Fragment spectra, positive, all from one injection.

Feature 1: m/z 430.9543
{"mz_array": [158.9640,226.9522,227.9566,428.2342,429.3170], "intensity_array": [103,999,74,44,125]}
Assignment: Reads as inorganic or metal-containing ion. Eluted at 10.9 min.

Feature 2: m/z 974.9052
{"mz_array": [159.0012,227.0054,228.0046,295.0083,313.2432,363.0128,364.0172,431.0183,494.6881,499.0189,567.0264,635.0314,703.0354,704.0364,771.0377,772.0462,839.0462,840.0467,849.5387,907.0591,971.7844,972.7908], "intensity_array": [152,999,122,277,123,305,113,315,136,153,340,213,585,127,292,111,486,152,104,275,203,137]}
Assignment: Ion formula probably C62H120NO6+. This scan alone may not settle the call. Some main peaks are unassigned, so the spectrum may be mixed. Eluted at 12.3 min.

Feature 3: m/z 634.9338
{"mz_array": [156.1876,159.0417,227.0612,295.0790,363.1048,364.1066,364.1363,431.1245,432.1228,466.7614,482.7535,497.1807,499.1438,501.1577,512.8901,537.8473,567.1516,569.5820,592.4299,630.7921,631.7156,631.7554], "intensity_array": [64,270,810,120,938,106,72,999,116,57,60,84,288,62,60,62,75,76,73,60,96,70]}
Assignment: Reads as inorganic or metal-containing ion. This scan alone may not settle the call. Eluted at 11.9 min.

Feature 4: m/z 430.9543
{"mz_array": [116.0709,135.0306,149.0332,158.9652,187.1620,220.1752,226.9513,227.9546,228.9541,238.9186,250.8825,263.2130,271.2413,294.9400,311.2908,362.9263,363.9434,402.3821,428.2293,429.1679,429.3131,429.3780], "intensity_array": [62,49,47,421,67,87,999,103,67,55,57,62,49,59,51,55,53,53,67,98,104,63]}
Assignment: Reads as inorganic or metal-containing ion. Eluted at 10.4 min.

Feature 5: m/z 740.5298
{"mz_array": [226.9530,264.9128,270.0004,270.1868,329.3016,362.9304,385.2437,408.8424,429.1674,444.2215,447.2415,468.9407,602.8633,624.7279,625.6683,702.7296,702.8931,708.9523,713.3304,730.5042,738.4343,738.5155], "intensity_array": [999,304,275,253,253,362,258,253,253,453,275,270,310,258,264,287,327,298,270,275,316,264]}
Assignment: Ion formula probably C39H75NNaO10+. Another ion of the same compound would help confirm this. Eluted at 10.1 min.

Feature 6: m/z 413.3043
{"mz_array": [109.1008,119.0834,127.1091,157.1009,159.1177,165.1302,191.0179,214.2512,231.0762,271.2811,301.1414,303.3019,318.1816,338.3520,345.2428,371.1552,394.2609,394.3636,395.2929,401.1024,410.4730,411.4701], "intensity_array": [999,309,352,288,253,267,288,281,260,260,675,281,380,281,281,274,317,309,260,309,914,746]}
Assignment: Ion formula probably C27H41O3+. Eluted at 10.2 min.

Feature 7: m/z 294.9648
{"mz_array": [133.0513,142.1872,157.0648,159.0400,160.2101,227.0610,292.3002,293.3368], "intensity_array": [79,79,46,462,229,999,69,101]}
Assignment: Reads as inorganic or metal-containing ion. This scan alone may not settle the call. Eluted at 12.1 min.

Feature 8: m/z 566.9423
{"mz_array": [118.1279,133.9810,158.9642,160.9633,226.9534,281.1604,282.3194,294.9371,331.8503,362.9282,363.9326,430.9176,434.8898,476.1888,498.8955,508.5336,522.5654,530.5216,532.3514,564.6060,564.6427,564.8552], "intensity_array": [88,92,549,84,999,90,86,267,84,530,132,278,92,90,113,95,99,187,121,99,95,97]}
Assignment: Reads as inorganic or metal-containing ion. This scan alone may not settle the call. Eluted at 11.0 min.

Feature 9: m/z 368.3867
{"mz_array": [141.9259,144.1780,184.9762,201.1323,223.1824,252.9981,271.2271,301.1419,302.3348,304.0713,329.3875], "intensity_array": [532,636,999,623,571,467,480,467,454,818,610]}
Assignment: Ion formula probably C24H50NO+. This scan alone may not settle the call. Some main peaks are unassigned, so the spectrum may be mixed. Eluted at 11.3 min.

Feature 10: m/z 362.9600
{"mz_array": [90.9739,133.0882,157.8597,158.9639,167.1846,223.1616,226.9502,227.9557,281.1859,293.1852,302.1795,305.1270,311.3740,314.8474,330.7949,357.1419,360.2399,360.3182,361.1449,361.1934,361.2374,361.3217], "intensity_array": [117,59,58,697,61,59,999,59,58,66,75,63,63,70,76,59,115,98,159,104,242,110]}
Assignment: Reads as inorganic or metal-containing ion. This scan alone may not settle the call. Eluted at 10.5 min.

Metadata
Organism: Cyanobacteria
Mass spectrometer: maXis
Preparation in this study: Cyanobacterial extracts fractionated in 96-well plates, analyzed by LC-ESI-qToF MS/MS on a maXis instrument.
This injection: method: LC-ESI-qToF MS/MS, maXis
Title: Cyanobacteria
Accession: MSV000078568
